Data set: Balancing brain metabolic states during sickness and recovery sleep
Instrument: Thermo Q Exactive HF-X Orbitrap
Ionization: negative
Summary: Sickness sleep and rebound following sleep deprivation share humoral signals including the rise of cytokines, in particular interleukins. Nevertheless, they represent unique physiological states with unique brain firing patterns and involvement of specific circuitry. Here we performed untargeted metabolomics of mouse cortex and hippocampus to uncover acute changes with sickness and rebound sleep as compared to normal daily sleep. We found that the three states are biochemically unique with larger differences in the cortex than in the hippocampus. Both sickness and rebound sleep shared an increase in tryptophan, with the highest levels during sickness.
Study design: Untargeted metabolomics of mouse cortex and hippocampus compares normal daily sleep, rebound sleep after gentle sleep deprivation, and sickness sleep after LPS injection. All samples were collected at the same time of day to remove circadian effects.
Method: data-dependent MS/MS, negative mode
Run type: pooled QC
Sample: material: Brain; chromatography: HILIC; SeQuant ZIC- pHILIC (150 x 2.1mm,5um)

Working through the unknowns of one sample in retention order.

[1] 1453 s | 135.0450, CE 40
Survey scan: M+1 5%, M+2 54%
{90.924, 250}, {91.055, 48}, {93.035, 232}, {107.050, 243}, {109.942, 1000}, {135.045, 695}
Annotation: C8H7O2-; most likely C8H8O2 as [M-H]-. No structure assigned.

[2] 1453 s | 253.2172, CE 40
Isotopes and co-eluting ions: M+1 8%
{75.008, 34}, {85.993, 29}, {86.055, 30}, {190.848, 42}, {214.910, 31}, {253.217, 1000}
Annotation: Ion formula C16H29O2-; adduct and structure open.

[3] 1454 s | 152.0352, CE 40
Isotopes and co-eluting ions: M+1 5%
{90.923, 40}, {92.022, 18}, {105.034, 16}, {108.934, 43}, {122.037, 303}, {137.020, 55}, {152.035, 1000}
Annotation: C7H6NO3-; most likely C7H7NO3 as [M-H]-. No structure assigned.

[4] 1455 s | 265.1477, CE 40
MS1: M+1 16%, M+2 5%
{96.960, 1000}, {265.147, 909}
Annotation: C12H25O4S-; most likely C12H26O4S as [M-H]-. No structure assigned. Class: Organic sulfuric acids and derivatives.
Possible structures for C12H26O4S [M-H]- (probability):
Dodecyl sulfate, CCCCCCCCCCCCOS(=O)(=O)O: 30%
dodecan-5-yl hydrogen sulfate, CCCCCCCC(CCCC)OS(=O)(=O)O: 5%
dodecan-6-yl hydrogen sulfate, CCCCCCC(CCCCC)OS(=O)(=O)O: 5%
7-methylundecyl hydrogen sulfate, CCCCC(C)CCCCCCOS(=O)(=O)O: 4%
2-methylundecyl hydrogen sulfate, CCCCCCCCCC(C)COS(=O)(=O)O: 3%
none of these: 53%

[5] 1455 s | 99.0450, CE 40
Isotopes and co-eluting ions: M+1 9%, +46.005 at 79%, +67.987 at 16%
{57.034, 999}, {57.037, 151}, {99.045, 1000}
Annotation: C5H7O2-; most likely C5H8O2 as [M-H]-. No structure assigned. This scan alone may not settle the call.
Possible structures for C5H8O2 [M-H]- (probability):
4-hydroxy-3-penten-2-one, CC(=O)C=C(C)O: 17%
Acetylacetone, CC(=O)CC(C)=O: 8%
none of these: 75%

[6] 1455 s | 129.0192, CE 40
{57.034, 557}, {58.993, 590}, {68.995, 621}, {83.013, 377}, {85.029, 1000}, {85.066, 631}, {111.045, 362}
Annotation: Assigned ions: 85.029 C4H5O2-, 83.013 C4H3O2-, 57.034 C3H5O-. Ion formula C5H5O4-; adduct and structure open. The spectrum may be mixed.

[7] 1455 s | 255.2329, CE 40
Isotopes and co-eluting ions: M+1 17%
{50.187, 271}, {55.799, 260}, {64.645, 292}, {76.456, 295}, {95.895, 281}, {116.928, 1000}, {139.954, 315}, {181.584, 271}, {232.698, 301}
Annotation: Ion formula C16H31O2-; adduct and structure open. Much of the strong signal is not assigned to this ion.

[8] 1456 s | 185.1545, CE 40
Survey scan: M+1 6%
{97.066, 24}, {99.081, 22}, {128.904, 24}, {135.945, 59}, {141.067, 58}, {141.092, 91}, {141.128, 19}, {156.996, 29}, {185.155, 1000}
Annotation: C11H21O2-; most likely C11H22O2 as [M-H]-. No structure assigned.

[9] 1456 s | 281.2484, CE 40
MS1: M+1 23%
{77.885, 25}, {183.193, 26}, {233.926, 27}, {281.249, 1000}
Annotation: Ion formula C18H33O2-; adduct and structure open.

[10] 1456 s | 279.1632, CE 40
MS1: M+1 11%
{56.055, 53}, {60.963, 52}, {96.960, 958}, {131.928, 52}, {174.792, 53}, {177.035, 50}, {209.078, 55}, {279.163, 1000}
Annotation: Tentative formulas, best first: C13H27O4S- (score 0.33, explains 42%).

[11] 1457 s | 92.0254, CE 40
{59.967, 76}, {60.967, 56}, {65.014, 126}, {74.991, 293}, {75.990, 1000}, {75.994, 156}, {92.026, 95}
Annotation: Best ion formula, uncertain: C4H2N3-. May be an in-source fragment. Much of the strong signal is not assigned to this ion. The spectrum may be mixed.

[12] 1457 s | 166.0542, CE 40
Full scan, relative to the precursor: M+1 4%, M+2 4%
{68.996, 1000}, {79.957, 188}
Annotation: Best ion formula, uncertain: C5H12NO3S-. This scan alone may not settle the call. Much of the strong signal is not assigned to this ion.

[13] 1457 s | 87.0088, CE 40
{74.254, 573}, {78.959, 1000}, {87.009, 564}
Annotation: Ion formula C3H3O3-; adduct and structure open. This scan alone may not settle the call. The spectrum may be mixed.

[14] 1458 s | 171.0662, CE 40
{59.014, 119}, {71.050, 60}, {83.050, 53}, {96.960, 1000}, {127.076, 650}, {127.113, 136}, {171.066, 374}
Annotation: Peaks explained: 127.076 C7H11O2-, 83.050 C5H7O-, 71.050 C4H7O-, 59.014 C2H3O2-. Ion formula C8H11O4-; adduct and structure open. The spectrum may be mixed.

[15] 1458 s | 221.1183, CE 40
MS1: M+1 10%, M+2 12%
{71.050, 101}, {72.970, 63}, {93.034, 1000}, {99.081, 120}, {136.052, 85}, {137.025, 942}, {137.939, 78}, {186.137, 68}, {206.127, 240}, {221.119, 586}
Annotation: [M-H]- of C13H18O3; a weak lead is Hexyl salicylate, CCCCCCOC(=O)c1ccccc1O or something close to it. Class: Benzene and substituted derivatives.
Possible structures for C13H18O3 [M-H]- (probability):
Hexyl salicylate, CCCCCCOC(=O)c1ccccc1O: 41%
none of these: 59%

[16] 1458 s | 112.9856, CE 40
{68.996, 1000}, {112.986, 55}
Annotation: Tentatively Trifluoroacetic acid, O=C(O)C(F)(F)F (C2HF3O2, [M-H]-).
Possible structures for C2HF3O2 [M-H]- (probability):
Trifluoroacetic acid, O=C(O)C(F)(F)F: 51%
2,2-difluoro-2-hydroxyacetyl fluoride, O=C(F)C(O)(F)F: 9%
3,3,4-trifluorodioxetane, FC1OOC1(F)F: 4%
none of these: 36%
